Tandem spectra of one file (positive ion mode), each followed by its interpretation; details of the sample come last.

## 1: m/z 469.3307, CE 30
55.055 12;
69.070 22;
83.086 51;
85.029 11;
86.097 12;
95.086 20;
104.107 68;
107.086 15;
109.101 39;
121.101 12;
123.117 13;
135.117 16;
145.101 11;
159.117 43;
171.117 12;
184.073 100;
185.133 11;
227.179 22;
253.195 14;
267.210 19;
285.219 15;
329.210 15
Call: Small ions: 159.117 C12H15+, 145.101 C11H13+, 135.117 C10H15+, 123.117 C9H15+, 121.101 C9H13+, 109.101 C8H13+, 107.086 C8H11+, 104.107 C5H14NO+, 95.086 C7H11+, 86.097 C5H12N+, 85.029 C4H5O2+, 83.086 C6H11+, 69.070 C5H9+. Commonly read as 104.107 (choline), though other structures fit. Elutes at 13.7 min.

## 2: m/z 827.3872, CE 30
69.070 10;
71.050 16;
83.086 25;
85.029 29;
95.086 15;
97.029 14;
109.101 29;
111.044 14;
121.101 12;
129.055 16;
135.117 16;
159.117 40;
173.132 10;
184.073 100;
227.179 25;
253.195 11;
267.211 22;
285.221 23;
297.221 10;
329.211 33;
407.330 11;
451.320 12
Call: Small ions: 159.117 C12H15+, 135.117 C10H15+, 129.055 C6H9O3+, 121.101 C9H13+, 111.044 C6H7O2+, 109.101 C8H13+, 97.029 C5H5O2+, 95.086 C7H11+, 85.029 C4H5O2+, 83.086 C6H11+, 71.050 C4H7O+, 69.070 C5H9+. Elutes at 13.7 min.

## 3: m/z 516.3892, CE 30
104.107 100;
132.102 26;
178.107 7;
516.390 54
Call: [M+H]+ of C28H53NO7; a weak lead is LDGCC 18:1, CCCCCCCCC=CCCCCCCCC(=O)OCC(O)COC(OCC[N+](C)(C)C)C(=O)[O-] or something close to it. Elutes at 13.7 min.
Candidates for C28H53NO7 [M+H]+, with the chance of each: LDGCC 18:1, CCCCCCCCC=CCCCCCCCC(=O)OCC(O)COC(OCC[N+](C)(C)C)C(=O)[O-], p=0.63 | none of these, p=0.37
Assigned peaks: 104.107 = C5H14NO+ | 132.102 = C6H14NO2+ | 178.107 = C7H16NO4+ | 516.390 = C28H54NO7+ precursor

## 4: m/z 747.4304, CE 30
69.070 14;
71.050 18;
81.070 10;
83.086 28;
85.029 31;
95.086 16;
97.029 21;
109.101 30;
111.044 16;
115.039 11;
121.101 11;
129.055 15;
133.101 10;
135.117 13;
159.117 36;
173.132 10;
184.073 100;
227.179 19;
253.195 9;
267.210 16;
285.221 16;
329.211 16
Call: Candidate ion formulas, none certain: C41H63O12+ (score 0.80, explains 96%). Top candidate: [M+H]+ of C41H62O12. Assuming C41H63O12+: assigned ions: 329.211 C21H29O3+, 267.210 C20H27+, 253.195 C19H25+, 227.179 C17H23+, 173.132 C13H17+, 159.117 C12H15+, 135.117 C10H15+, 133.101 C10H13+, 129.055 C6H9O3+, 121.101 C9H13+, 115.039 C5H7O3+, 111.044 C6H7O2+, 109.101 C8H13+, 97.029 C5H5O2+, 95.086 C7H11+, 85.029 C4H5O2+, 83.086 C6H11+, 81.070 C6H9+, 71.050 C4H7O+, 69.070 C5H9+. Elutes at 13.7 min.

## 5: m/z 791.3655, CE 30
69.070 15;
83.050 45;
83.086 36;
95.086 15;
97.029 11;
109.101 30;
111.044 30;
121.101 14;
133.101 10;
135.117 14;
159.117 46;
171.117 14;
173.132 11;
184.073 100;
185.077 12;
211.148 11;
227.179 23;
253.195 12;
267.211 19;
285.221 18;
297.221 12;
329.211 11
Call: Small ions: 159.117 C12H15+, 135.117 C10H15+, 133.101 C10H13+, 121.101 C9H13+, 111.044 C6H7O2+, 109.101 C8H13+, 97.029 C5H5O2+, 95.086 C7H11+, 83.086 C6H11+, 83.050 C5H7O+, 69.070 C5H9+. Elutes at 13.7 min.

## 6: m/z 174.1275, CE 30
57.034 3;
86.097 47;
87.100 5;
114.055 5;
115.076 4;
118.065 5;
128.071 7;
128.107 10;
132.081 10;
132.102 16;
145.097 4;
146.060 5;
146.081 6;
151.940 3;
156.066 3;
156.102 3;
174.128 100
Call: Best ion formula, uncertain: C12H16N+. Elutes at 13.7 min.
Candidates for C12H15N [M+H]+, with the chance of each: 3-(2-methylpropyl)-1H-indole, CC(C)Cc1c[nH]c2ccccc12, p=0.13 | 3-butyl-1H-indole, CCCCc1c[nH]c2ccccc12, p=0.06 | none of these, p=0.81
Assigned peaks: 86.097 = C5H12N+ | 118.065 = C8H8N+ | 132.081 = C9H10N+ | 174.128 = C12H16N+ precursor

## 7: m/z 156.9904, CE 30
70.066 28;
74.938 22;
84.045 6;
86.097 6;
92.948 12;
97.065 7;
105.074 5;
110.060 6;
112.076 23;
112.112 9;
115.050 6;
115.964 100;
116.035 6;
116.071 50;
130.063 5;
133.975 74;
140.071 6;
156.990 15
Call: Not annotated. Elutes at 13.7 min.

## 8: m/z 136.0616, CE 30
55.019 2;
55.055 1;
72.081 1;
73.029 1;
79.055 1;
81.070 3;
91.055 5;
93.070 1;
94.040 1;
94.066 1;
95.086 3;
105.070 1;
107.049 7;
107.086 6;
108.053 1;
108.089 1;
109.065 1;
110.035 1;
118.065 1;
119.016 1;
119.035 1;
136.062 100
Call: Best ion formula, uncertain: C5H6N5+. Elutes at 13.8 min.

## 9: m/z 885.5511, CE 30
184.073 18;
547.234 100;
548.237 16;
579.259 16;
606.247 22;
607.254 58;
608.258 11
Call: [M+H]+ of C55H72N4O6; a weak lead is Pheophytin-b, C=Cc1c(C)c2cc3nc(c4c5[nH]c(cc6nc(cc1[nH]2)C(C=O)=C6CC)c(C)c5C(=O)C4C(=O)OC)C(CCC(=O)OCC=C(C)CCCC(C)CCCC(C)CCCC(C)C)C3C or something close to it. Class: Tetrapyrroles and derivatives. Elutes at 13.8 min.
Candidates for C55H72N4O6 [M+H]+, with the chance of each: Pheophytin-b, C=Cc1c(C)c2cc3nc(c4c5[nH]c(cc6nc(cc1[nH]2)C(C=O)=C6CC)c(C)c5C(=O)C4C(=O)OC)C(CCC(=O)OCC=C(C)CCCC(C)CCCC(C)CCCC(C)C)C3C, p=0.65 | none of these, p=0.35
Assigned peaks: 184.073 = C9H12O4+• | 547.234 = C33H31N4O4+ | 606.247 = C35H34N4O6+•

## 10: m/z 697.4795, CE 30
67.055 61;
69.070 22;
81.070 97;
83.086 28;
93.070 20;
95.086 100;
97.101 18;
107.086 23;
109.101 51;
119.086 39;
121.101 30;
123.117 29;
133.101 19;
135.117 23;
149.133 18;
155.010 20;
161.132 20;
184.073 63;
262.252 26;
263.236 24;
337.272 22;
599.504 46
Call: Precursor loses H3PO4 to 599.504. Small ions: 161.132 C12H17+, 149.133 C11H17+, 135.117 C10H15+, 133.101 C10H13+, 123.117 C9H15+, 121.101 C9H13+, 119.086 C9H11+, 109.101 C8H13+, 107.086 C8H11+, 97.101 C7H13+, 95.086 C7H11+, 93.070 C7H9+, 83.086 C6H11+, 81.070 C6H9+, 69.070 C5H9+, 67.055 C5H7+. Elutes at 13.8 min.

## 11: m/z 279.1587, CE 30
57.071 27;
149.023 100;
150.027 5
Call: [M+H]+ of C16H22O4; a weak lead is Dibutyl phthalate, CCCCOC(=O)c1ccccc1C(=O)OCCCC or something close to it. Class: Benzene and substituted derivatives. Elutes at 13.8 min.
Candidates for C16H22O4 [M+H]+, with the chance of each: Dibutyl phthalate, CCCCOC(=O)c1ccccc1C(=O)OCCCC, p=0.55 | Diisobutyl phthalate, CC(C)COC(=O)c1ccccc1C(=O)OCC(C)C, p=0.11 | none of these, p=0.34
Assigned peaks: 57.071 = C4H9+ | 149.023 = C8H5O3+

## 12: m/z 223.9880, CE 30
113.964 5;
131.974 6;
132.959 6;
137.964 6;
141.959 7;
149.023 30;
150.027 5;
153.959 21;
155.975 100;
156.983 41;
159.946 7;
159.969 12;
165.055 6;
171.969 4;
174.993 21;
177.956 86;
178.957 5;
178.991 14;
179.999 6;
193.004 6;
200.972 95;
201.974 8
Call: Likely inorganic or metal-containing ion. Elutes at 13.8 min.

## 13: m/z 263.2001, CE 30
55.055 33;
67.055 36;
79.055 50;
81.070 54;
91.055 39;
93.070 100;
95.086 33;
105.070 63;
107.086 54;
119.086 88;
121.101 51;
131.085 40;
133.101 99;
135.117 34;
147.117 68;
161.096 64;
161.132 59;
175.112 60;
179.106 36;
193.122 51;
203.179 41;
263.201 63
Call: A weak lead: FA 17:3;O, C17H28O3, [M+H-H2O]+. Elutes at 13.8 min.
Assigned peaks: 55.055 = C4H7+ | 67.055 = C5H7+ | 79.055 = C6H7+ | 81.070 = C6H9+ | 91.055 = C7H7+ | 93.070 = C7H9+ | 95.086 = C7H11+ | 105.070 = C8H9+ | 107.086 = C8H11+ | 119.086 = C9H11+ | 121.101 = C9H13+ | 131.085 = C10H11+ | 133.101 = C10H13+ | 135.117 = C10H15+ | 147.117 = C11H15+ | 161.096 = C11H13O+ | 161.132 = C12H17+ | 175.112 = C12H15O+ | 179.106 = C11H15O2+ | 193.122 = C12H17O2+ | 203.179 = C15H23+ | 263.201 = C17H27O2+ precursor

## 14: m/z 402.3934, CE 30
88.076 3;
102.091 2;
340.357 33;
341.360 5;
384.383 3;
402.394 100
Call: Composition C24H52NO3+; not identified further. Elutes at 13.8 min.

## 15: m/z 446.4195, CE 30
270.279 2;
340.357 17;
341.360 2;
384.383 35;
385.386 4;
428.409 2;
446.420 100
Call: Composition C26H56NO4+; not identified further. Elutes at 13.8 min.

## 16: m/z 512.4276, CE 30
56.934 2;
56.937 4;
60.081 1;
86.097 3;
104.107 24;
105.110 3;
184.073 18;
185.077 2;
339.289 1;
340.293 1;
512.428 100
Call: Candidate ion formulas, none certain: C28H59NNaO5+ (score 0.13, explains 63%). Small ions: 104.107 C5H14NO+, 86.097 C5H12N+, 60.081 C3H10N+. Commonly read as 104.107 (choline), though other structures fit. Elutes at 13.8 min.

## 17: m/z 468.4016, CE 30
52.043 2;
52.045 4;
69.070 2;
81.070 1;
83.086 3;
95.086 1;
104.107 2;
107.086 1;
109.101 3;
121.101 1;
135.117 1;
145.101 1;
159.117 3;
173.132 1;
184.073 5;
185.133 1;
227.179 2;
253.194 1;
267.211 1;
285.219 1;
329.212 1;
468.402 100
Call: Small ions: 145.101 C11H13+, 135.117 C10H15+, 121.101 C9H13+, 109.101 C8H13+, 107.086 C8H11+, 104.107 C5H14NO+, 95.086 C7H11+, 83.086 C6H11+, 81.070 C6H9+, 69.070 C5H9+. Commonly read as 104.107 (choline), though other structures fit. Elutes at 13.9 min.

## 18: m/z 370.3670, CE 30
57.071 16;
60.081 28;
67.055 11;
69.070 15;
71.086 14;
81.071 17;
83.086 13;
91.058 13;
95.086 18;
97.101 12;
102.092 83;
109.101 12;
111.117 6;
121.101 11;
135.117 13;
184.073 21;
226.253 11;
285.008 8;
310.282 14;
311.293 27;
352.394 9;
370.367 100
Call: Best ion formula, uncertain: C23H48NO2+. Elutes at 13.9 min.
Assigned peaks: 57.071 = C4H9+ | 67.055 = C5H7+ | 69.070 = C5H9+ | 71.086 = C5H11+ | 81.071 = C6H9+ | 83.086 = C6H11+ | 95.086 = C7H11+ | 97.101 = C7H13+ | 109.101 = C8H13+ | 111.117 = C8H15+ | 121.101 = C9H13+ | 135.117 = C10H15+ | 226.253 = C15H32N+ | 370.367 = C23H48NO2+ precursor

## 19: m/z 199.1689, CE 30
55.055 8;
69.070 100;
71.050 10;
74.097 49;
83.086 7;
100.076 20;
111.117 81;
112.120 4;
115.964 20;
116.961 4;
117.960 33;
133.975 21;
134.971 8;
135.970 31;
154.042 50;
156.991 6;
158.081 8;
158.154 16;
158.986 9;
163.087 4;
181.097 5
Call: Likely formula C12H22O2 ([M+H]+, ion C12H23O2+). Much of the strong signal is not assigned to this ion. Elutes at 13.9 min.

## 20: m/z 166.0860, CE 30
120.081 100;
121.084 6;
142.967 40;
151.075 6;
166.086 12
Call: Likely Phenylalanine, NC(Cc1ccccc1)C(=O)O (C9H11NO2, [M+H]+). Class: Carboxylic acids and derivatives. The spectrum may be mixed. Elutes at 13.9 min.
Candidates for C9H11NO2 [M+H]+, with the chance of each: Phenylalanine, NC(Cc1ccccc1)C(=O)O, p=0.87 | none of these, p=0.13
Assigned peaks: 120.081 = C8H10N+ phenylalanine immonium | 166.086 = C9H12NO2+ precursor

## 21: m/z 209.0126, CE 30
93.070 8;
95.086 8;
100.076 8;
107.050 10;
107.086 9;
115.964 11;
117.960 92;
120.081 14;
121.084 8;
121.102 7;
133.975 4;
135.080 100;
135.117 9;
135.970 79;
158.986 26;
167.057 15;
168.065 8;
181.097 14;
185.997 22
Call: Unassigned. Elutes at 13.9 min.

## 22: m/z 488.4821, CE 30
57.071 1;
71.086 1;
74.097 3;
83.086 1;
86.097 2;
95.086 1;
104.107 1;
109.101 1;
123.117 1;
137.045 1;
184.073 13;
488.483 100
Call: Small ions: 86.097 C5H12N+, 83.086 C6H11+, 74.097 C4H12N+, 71.086 C5H11+. Elutes at 13.9 min.

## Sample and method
Source: Mus musculus
Acquired on: Thermo Q Exactive Orbitrap
Study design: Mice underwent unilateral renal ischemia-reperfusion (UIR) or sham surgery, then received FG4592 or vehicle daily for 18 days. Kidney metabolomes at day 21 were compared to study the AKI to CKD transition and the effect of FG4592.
Sample metadata: method: positive mode; time: day 21 after surgery; strain: C57BL/6; material: kidney; treatment: unilateral ischemia-reperfusion (UIR)
Project: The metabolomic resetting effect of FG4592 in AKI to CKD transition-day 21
